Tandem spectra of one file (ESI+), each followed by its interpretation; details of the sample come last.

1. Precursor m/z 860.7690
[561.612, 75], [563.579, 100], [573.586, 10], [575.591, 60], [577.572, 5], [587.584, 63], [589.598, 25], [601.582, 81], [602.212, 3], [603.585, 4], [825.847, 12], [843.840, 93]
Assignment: Ion formula probably C54H102NO6+. This scan alone may not settle the call. RT = 27.5 min

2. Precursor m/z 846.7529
[243.224, 3], [261.245, 7], [313.332, 6], [523.511, 14] <C37H65N+•>, [547.541, 11], [549.528, 27], [551.537, 100] <C36H71O3+>, [573.518, 72], [575.569, 18], [577.557, 23] <C38H73O3+>, [601.555, 5] <C40H73O3+>, [603.600, 4], [605.614, 2], [811.788, 18], [829.755, 57] <C53H99NO5+•>
Assignment: Ion formula probably C53H100NO6+. RT = 27.5 min

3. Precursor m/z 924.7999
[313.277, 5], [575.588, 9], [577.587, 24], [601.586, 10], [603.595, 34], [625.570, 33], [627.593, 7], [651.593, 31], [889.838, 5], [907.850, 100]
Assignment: The ion is C59H106NO6+. This scan alone may not settle the call. RT = 27.6 min

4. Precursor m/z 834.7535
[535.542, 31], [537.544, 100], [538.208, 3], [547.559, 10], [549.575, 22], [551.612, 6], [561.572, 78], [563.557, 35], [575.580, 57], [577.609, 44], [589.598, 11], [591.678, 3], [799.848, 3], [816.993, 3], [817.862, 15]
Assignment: Ion formula probably C52H100NO6+. RT = 27.6 min

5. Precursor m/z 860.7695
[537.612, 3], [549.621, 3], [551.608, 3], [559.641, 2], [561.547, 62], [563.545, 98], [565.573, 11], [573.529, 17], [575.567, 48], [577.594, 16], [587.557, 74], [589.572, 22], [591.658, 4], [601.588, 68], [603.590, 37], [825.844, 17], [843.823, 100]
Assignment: Ion formula probably C54H102NO6+. RT = 27.6 min

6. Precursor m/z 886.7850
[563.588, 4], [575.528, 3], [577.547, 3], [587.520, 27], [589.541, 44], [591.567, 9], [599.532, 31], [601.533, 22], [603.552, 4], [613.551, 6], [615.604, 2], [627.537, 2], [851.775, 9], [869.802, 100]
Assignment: Ion formula probably C56H104NO6+. RT = 27.6 min

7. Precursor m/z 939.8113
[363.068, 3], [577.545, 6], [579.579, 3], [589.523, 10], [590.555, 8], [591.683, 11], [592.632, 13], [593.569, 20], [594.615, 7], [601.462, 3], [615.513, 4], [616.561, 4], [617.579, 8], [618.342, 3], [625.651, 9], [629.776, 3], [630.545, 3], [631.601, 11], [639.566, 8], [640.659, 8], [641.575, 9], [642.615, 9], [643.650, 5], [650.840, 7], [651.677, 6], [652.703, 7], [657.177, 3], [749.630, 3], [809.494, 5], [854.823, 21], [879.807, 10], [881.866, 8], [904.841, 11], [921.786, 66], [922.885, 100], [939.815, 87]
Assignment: Ion formula probably C59H107N2O6+. Another ion of the same compound would help confirm this. RT = 27.6 min

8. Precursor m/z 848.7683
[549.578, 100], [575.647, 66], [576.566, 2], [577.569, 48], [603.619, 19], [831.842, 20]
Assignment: The ion is C53H102NO6+. This scan alone may not settle the call. RT = 27.7 min

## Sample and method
Instrument: LTQ Velos ETD
Run type: pooled QC
Method: LC-MS/MS lipidomics, positive mode
Data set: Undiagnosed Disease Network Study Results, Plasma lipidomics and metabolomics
